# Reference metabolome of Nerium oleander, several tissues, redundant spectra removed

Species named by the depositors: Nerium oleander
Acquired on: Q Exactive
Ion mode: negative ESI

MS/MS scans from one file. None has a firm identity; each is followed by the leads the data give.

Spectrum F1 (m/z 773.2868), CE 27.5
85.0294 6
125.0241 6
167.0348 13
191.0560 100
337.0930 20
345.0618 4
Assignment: Fragments with one fitting formula: 125.0241 C6H5O3-, 85.0294 C4H5O2-.

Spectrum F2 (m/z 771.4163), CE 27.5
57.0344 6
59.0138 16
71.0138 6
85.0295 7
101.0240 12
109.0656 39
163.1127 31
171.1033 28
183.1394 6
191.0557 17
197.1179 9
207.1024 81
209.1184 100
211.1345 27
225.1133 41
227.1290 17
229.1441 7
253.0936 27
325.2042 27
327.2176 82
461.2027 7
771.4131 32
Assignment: Fragments with one fitting formula: 163.1127 C11H15O-, 109.0656 C7H9O-, 59.0138 C2H3O2-.

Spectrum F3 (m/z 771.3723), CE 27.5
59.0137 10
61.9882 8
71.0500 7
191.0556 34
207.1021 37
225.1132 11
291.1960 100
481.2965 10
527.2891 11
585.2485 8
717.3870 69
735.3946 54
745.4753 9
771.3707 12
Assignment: Neutral losses: HCl to 735.3946. Fragments with one fitting formula: 71.0500 C4H7O-, 59.0137 C2H3O2-.

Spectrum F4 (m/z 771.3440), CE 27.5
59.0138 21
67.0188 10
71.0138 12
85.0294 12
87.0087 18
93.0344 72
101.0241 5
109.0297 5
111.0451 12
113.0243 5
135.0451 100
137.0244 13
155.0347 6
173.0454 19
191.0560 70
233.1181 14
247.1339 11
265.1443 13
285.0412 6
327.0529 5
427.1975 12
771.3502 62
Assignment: Fragments with one fitting formula: 173.0454 C7H9O5-, 93.0344 C6H5O-, 59.0138 C2H3O2-.

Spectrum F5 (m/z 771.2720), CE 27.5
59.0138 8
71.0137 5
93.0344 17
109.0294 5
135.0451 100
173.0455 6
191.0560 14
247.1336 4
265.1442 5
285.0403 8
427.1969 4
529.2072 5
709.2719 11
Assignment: Fragments with one fitting formula: 173.0455 C7H9O5-, 93.0344 C6H5O-, 59.0138 C2H3O2-.

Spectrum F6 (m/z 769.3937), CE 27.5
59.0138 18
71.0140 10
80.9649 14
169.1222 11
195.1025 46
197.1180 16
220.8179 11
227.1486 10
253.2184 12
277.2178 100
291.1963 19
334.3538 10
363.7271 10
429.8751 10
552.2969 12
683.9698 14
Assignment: Fragments with one fitting formula: 71.0140 C3H3O2-, 59.0138 C2H3O2-.

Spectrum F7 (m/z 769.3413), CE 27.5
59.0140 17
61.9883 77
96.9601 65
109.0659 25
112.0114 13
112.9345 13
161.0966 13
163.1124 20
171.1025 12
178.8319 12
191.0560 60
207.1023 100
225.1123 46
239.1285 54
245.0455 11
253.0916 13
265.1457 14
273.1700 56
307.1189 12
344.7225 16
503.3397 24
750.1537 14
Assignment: Fragments with one fitting formula: 163.1124 C11H15O-, 109.0659 C7H9O-, 59.0140 C2H3O2-.

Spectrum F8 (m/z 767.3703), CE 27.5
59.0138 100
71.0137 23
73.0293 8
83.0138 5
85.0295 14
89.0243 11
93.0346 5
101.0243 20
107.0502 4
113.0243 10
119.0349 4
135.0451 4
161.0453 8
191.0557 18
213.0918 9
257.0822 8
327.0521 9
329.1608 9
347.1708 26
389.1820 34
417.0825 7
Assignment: Fragments with one fitting formula: 101.0243 C4H5O3-, 71.0137 C3H3O2-, 59.0138 C2H3O2-.

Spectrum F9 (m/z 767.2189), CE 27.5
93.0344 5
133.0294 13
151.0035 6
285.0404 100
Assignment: Main product ions: 285.0404 C15H9O6-, 133.0294 C8H5O2-, 93.0344 C6H5O-. Tentative composition C38H39O17-.

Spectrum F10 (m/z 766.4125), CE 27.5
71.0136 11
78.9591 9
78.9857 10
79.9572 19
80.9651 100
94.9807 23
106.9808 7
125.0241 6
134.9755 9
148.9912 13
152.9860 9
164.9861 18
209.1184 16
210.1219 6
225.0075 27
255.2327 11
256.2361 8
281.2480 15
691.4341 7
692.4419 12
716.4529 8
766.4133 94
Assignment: Fragments with one fitting formula: 125.0241 C6H5O3-, 71.0136 C3H3O2-.

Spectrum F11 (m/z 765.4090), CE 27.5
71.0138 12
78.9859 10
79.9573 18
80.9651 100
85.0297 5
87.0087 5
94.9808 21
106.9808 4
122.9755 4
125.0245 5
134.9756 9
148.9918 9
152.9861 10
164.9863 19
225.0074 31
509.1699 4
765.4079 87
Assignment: Peaks explained: 225.0074 C6H9O7S-, 94.9808 CH3O3S-, 80.9651 HO3S-. Tentative composition C37H65O14S-.

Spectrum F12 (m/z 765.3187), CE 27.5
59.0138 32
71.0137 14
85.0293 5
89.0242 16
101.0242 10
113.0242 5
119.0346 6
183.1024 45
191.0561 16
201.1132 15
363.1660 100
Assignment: Fragments with one fitting formula: 89.0242 C3H5O3-, 71.0137 C3H3O2-, 59.0138 C2H3O2-.

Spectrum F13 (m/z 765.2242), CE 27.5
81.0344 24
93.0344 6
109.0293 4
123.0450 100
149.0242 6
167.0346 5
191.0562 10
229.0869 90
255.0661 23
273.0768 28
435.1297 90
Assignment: Assigned ions: 229.0869 C14H13O3-, 123.0450 C7H7O2-. Tentative composition C35H41O19-.

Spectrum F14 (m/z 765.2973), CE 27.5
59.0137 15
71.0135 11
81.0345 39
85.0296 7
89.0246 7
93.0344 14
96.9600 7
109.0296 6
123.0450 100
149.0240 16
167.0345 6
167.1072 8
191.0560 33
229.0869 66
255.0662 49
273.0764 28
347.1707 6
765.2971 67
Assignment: Fragments with one fitting formula: 123.0450 C7H7O2-, 81.0345 C5H5O-, 59.0137 C2H3O2-.

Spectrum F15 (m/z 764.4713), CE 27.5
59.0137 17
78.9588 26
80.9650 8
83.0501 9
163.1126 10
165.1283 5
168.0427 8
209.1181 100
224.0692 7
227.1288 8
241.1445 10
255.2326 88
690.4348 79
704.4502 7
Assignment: Tentatively the lipid PC 28:2;O2 (C36H68NO10P, [M+CH3COO]-).

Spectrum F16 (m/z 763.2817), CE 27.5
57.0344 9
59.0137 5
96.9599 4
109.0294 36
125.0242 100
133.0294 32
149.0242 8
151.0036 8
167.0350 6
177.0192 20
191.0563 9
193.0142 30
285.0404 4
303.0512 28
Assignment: Fragments with one fitting formula: 125.0242 C6H5O3-, 109.0294 C6H5O2-, 57.0344 C3H5O-.

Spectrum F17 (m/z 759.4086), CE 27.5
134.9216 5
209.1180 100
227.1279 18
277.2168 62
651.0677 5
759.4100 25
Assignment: Formula candidates: C45H59O10- (score 0.36, explains 84%).

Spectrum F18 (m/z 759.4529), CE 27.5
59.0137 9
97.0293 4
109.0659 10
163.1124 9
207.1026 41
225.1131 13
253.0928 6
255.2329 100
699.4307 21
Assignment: Neutral losses: C2H4O2 to 699.4307. Ion C39H67O14-, likely [M+CH3COO]- of C37H64O12; structure open.

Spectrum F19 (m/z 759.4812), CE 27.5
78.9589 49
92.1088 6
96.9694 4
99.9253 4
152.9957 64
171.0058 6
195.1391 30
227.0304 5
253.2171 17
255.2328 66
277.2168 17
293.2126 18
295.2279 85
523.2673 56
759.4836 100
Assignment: Ion C40H72O11P-, likely [M-H]- of C40H73O11P; structure open.

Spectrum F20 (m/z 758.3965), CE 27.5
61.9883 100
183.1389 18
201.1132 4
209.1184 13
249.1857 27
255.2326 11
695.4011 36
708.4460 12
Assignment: Formula candidates: C37H60NO15- (score 0.71, explains 74%).

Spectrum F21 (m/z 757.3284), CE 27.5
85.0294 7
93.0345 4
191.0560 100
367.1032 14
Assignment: Formula candidates: C36H53O17- (score 0.68, explains 96%). Top candidate: [M-H]- of C36H54O17. Under C36H53O17-: assigned ions: 367.1032 C17H19O9-, 191.0560 C7H11O6-, 93.0345 C6H5O-, 85.0294 C4H5O2-.

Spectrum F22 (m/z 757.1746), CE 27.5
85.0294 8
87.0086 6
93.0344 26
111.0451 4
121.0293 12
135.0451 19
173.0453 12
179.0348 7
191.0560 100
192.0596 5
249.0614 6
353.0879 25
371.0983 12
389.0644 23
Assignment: Fragments with one fitting formula: 173.0453 C7H9O5-, 93.0344 C6H5O-, 85.0294 C4H5O2-.
